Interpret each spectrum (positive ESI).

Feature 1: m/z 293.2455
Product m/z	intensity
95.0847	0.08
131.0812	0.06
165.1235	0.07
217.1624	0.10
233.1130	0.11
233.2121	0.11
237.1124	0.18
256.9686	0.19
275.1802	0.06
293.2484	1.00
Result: Tentative composition C19H33O2+. The call may need more than this one scan. RT 70 s.

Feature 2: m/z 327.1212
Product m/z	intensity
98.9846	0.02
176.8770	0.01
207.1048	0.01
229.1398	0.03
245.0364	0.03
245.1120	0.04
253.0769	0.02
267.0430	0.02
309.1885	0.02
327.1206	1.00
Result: No confident formula. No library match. RT 28 s.

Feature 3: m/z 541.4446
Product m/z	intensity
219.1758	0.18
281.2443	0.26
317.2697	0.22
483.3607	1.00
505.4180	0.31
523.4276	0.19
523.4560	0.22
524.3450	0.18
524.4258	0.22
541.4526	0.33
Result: Tentative composition C32H61O6+. Another ion of the same compound would help confirm this. RT 112 s.

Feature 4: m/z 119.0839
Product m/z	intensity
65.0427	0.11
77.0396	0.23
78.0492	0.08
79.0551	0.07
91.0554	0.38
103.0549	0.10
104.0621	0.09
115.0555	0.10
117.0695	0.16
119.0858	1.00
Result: By mass alone: 117.0695 C9H9+. No confident formula. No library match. RT 37 s.

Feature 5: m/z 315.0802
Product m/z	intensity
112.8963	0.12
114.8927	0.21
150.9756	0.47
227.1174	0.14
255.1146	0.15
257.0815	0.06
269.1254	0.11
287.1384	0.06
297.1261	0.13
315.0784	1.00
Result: Ion formula C10H16N2NaO8+; adduct and structure open. Another ion of the same compound would help confirm this. RT 22 s.

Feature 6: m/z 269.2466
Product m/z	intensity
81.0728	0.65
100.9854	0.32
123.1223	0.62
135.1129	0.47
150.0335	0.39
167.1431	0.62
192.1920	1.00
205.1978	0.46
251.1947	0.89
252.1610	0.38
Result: By mass alone: 167.1431 C11H19O+. No confident formula. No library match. RT 68 s.

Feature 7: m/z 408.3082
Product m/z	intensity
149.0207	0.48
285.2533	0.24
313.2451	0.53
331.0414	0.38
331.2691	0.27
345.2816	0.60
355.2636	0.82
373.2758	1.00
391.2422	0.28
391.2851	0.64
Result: No confident formula. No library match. RT 56 s.

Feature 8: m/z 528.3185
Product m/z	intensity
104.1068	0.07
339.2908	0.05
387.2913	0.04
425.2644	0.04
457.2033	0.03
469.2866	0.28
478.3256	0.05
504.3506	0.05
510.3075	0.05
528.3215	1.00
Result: Mass differences fit H2O to 510.3075. By mass alone: 104.1068 C5H14NO+. No confident formula. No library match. RT 104 s.

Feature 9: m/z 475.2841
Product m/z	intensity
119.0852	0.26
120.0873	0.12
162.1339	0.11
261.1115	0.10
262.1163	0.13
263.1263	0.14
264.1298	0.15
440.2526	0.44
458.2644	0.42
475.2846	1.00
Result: By mass alone: 119.0852 C9H11+. No confident formula. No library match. RT 59 s.

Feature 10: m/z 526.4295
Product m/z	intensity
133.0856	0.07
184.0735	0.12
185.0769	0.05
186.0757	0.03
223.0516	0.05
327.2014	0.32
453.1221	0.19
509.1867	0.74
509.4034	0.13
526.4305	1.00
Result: C27H60NO8+; most likely C27H56O8 as [M+NH4]+. No structure assigned. RT 127 s.

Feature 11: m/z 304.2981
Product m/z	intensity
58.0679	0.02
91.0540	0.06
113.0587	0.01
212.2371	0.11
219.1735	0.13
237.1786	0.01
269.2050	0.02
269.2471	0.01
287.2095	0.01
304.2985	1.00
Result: Tentative composition C21H38N+. RT 50 s.

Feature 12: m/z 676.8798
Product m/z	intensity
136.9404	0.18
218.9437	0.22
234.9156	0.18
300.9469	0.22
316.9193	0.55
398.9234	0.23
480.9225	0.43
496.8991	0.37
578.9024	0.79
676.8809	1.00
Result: Likely inorganic or metal-containing ion. Estimated probability 0.80. RT 26 s.

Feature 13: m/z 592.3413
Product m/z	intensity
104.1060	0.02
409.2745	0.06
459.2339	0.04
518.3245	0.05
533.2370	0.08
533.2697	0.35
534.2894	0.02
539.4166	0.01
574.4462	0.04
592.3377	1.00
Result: Mass differences fit C3H9N to 533.2697. By mass alone: 104.1060 C5H14NO+. Ranked ion formulas (unconfirmed): C31H50N3O6S+ 0.09. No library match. RT 92 s.

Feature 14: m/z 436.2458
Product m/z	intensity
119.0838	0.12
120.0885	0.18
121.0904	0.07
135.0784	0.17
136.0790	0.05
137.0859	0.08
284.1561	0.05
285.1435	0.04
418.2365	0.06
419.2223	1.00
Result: Ranked ion formulas (unconfirmed): C19H38N3O6S+ 0.14. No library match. RT 38 s.

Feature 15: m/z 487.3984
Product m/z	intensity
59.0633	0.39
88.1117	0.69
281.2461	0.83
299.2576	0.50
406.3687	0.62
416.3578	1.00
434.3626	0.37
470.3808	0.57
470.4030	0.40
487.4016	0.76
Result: By mass alone: 88.1117 C5H14N+. No confident formula. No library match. RT 71 s.

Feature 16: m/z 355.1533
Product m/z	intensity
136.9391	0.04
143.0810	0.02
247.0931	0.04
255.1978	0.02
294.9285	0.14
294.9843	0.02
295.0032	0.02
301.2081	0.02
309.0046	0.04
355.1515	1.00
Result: By mass alone: 143.0810 C6H11N2O2+. No confident formula. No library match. RT 30 s.

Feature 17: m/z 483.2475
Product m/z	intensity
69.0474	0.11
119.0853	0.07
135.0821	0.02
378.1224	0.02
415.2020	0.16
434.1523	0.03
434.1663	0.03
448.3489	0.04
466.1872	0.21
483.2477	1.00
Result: By mass alone: 119.0853 C9H11+. No confident formula. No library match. RT 35 s.

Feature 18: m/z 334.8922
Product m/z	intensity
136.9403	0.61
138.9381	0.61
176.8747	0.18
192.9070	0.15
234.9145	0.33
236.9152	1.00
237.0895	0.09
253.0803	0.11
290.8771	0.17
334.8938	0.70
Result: Likely inorganic or metal-containing ion. Estimated probability 0.80. RT 28 s.

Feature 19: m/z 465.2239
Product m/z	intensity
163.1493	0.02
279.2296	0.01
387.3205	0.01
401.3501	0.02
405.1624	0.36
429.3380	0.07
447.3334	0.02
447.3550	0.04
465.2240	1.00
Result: Tentative composition C26H34NaO6+. Another ion of the same compound would help confirm this. RT 76 s.

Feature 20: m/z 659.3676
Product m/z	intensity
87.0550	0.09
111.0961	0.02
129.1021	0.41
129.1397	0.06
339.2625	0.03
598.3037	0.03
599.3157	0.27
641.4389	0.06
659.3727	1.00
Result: By mass alone: 129.1021 C6H13N2O+, 87.0550 C3H7N2O+. No confident formula. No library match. RT 131 s.

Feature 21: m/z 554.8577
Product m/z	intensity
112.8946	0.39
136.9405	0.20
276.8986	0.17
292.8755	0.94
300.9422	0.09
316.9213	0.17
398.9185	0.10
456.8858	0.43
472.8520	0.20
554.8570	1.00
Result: Likely inorganic or metal-containing ion. Estimated probability 0.80. RT 26 s.

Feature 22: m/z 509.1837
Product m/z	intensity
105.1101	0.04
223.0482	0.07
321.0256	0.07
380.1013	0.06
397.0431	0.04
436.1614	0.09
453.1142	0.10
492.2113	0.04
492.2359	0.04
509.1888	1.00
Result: No confident formula. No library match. RT 130 s.

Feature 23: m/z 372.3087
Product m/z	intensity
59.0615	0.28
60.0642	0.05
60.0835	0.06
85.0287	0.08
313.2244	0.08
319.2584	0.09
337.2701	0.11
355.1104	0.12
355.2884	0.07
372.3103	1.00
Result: Mass differences fit H2O + NH3 to 337.2701. By mass alone: 85.0287 C4H5O2+. No confident formula. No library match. RT 61 s.

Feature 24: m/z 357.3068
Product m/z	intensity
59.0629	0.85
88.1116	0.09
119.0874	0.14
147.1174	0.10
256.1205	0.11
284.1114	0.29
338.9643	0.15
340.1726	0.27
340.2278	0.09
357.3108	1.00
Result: By mass alone: 147.1174 C11H15+, 88.1116 C5H14N+. No confident formula. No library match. RT 60 s.

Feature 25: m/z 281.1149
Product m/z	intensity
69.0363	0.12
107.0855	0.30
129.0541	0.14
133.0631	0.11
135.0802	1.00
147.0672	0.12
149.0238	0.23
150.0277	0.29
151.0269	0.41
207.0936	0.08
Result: By mass alone: 107.0855 C8H11+. No confident formula. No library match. RT 27 s.

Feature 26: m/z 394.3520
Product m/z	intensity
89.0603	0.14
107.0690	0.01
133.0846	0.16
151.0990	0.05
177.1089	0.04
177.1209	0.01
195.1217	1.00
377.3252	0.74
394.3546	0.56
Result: Mass differences fit NH3 to 377.3252. By mass alone: 89.0603 C4H9O2+. No confident formula. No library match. RT 127 s.

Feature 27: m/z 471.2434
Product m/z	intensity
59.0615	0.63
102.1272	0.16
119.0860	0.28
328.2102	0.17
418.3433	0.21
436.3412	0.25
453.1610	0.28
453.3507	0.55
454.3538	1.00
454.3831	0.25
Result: By mass alone: 119.0860 C9H11+, 102.1272 C6H16N+. No confident formula. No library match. RT 56 s.

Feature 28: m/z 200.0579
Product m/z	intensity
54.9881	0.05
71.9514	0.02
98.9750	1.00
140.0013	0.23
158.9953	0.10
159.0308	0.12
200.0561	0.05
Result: Reads as calcium adduct ion (CaC7H14NO3+). Estimated probability 0.58. RT 8 s.

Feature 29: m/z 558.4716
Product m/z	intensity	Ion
207.1746	0.16	C14H23O+
225.1867	0.09
263.2374	0.18	C18H31O+
281.2457	1.00	C18H33O2+
299.2578	0.28	C18H35O3+
317.2697	0.78	C18H37O4+
505.4219	0.11	C32H57O4+ loss of 2 H2O + NH3
523.4425	0.28
541.4516	0.55
558.4797	0.46
Result: Tentative composition C32H64NO6+. Estimated probability 0.89. RT 112 s.

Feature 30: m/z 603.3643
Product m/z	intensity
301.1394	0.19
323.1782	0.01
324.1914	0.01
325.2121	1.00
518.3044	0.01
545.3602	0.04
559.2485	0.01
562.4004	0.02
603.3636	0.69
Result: Ranked ion formulas (unconfirmed): C31H56O9P+ 0.47; C33H51N2O8+ 0.09. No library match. RT 117 s.

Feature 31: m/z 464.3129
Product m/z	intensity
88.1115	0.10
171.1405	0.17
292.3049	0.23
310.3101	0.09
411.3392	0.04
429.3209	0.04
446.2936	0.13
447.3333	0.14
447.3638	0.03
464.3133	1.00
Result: Tentative composition C23H47NO6P+. RT 130 s.

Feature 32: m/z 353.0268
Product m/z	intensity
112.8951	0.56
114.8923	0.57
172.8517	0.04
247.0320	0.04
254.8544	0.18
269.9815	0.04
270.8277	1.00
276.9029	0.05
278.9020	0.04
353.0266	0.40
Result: Likely inorganic or metal-containing ion. Estimated probability 0.80. RT 22 s.

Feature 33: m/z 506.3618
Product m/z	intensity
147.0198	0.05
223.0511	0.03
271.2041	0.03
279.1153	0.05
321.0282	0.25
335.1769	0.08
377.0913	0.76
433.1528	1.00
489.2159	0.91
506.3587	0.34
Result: Tentative composition C26H53NO6P+. Some main peaks are unassigned, so the spectrum may be mixed. RT 122 s.

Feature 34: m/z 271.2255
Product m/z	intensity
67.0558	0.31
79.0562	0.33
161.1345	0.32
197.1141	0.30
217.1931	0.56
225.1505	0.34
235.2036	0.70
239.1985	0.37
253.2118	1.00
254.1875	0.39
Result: Mass differences fit CH4O to 239.1985, 2 H2O to 235.2036, 3 H2O to 217.1931. No confident formula. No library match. RT 50 s.

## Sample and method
Method: positive mode QTOF
Run type: pooled QC
Project: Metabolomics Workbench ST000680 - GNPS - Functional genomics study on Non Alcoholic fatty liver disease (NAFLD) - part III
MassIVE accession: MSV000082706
